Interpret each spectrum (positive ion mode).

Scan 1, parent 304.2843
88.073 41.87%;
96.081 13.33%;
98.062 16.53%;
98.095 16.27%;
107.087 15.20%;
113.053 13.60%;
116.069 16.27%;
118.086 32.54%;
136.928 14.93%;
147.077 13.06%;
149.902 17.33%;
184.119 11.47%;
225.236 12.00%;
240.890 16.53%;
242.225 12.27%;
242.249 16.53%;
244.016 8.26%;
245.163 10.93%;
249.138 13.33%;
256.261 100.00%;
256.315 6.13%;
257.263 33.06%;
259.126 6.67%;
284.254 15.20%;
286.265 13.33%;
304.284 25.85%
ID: Tentative composition C17H38NO3+. This ion alone may not settle the call. Much of the strong signal is not assigned to this ion. RT = 6.1 min

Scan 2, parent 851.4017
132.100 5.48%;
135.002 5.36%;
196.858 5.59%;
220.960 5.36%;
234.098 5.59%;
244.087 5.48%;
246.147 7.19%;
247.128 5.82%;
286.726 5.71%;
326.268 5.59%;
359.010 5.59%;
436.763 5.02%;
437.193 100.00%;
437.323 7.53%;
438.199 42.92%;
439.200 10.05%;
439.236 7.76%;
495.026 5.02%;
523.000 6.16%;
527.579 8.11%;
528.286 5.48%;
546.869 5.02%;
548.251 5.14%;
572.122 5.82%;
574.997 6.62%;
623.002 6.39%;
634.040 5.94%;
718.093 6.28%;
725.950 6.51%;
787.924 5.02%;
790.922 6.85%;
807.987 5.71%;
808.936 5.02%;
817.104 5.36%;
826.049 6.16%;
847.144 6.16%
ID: Tentative composition C48H60NaO12+. This scan alone may not settle the call. RT = 6.0 min

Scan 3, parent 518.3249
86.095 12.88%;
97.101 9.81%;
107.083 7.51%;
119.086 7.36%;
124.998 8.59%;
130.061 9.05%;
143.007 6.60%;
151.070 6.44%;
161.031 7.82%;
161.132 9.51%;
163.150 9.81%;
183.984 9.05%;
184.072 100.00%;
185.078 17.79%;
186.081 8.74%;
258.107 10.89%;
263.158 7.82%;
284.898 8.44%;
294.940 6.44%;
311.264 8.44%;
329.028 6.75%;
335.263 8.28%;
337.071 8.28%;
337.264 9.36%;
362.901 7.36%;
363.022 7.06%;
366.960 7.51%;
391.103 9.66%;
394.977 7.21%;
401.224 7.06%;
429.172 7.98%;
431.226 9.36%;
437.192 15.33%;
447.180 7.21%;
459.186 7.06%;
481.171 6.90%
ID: Tentative composition C26H49NO7P+. This scan alone may not settle the call. RT = 6.2 min

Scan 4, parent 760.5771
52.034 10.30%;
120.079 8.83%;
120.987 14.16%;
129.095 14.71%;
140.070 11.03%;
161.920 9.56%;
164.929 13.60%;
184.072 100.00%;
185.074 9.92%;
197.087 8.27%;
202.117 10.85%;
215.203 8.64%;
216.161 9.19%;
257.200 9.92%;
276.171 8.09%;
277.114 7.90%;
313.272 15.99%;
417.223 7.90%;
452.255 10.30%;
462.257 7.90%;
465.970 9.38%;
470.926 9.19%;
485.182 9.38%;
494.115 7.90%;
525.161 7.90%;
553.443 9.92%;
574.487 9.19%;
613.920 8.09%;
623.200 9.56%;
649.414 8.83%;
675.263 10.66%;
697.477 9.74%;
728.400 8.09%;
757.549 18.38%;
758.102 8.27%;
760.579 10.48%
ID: Tentative composition C42H81NO8P+. What was isolated is the M+2 isotope of that ion. RT = 6.3 min

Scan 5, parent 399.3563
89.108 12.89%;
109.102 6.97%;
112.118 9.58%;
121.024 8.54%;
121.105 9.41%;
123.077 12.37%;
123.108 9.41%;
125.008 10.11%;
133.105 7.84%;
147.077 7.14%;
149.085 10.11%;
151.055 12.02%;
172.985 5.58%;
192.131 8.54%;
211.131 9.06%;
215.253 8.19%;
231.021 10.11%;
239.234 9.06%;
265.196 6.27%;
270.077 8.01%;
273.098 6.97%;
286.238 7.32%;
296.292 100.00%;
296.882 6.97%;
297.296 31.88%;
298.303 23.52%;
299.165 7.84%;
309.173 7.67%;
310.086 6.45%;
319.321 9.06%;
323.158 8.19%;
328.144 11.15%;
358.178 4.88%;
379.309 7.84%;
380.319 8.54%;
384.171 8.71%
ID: Tentative composition C23H47N2O3+. RT = 6.7 min

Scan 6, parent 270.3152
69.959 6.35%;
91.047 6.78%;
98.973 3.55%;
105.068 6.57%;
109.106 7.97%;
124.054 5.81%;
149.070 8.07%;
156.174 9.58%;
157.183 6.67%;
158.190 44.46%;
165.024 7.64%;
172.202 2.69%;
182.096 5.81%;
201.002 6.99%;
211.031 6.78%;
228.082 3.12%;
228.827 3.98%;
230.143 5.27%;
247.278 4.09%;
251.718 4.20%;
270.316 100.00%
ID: Tentative composition C18H40N+. RT = 6.5 min

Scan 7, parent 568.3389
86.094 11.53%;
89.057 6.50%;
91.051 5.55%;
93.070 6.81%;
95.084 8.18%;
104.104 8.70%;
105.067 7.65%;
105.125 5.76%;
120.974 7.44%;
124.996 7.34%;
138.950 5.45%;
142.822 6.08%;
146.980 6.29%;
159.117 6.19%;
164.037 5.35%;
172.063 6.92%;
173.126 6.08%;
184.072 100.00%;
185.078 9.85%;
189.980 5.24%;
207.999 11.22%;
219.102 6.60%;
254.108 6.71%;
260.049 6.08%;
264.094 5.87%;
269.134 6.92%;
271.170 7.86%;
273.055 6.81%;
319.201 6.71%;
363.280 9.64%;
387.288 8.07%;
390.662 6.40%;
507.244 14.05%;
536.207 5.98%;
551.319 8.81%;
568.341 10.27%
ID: A weak lead: LPC 22:6, C30H50NO7P, [M+H]+. RT = 6.6 min.
Assigned peaks: 93.070 C7H9+; 159.117 C12H15+; 219.102 C13H15O3+; 271.170 C18H23O2+; 387.288 C25H39O3+; 568.341 C30H51NO7P+ (precursor)

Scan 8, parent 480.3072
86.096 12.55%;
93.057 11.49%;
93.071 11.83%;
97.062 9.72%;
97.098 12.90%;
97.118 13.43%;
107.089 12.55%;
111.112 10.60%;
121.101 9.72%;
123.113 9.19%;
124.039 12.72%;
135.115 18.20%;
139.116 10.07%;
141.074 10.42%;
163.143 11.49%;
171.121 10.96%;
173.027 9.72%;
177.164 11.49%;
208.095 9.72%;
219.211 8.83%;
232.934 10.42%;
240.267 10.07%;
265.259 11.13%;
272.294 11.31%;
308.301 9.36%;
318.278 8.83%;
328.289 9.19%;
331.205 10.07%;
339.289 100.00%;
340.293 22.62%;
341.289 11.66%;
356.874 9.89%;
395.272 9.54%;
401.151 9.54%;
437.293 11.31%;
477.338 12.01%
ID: Composition C23H47NO7P+; not identified further. RT = 6.7 min

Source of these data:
Species: Homo sapiens
Instrument: maXis
Study design: Sputum samples were collected from a single non-cystic fibrosis patient at several time points. The design is a longitudinal series with three injections per time point, plus blanks.
Method: maXis
Time: day -71
Clinical group: non-cystic fibrosis
Material: sputum
Title: Rapid Response non-CF1
Repository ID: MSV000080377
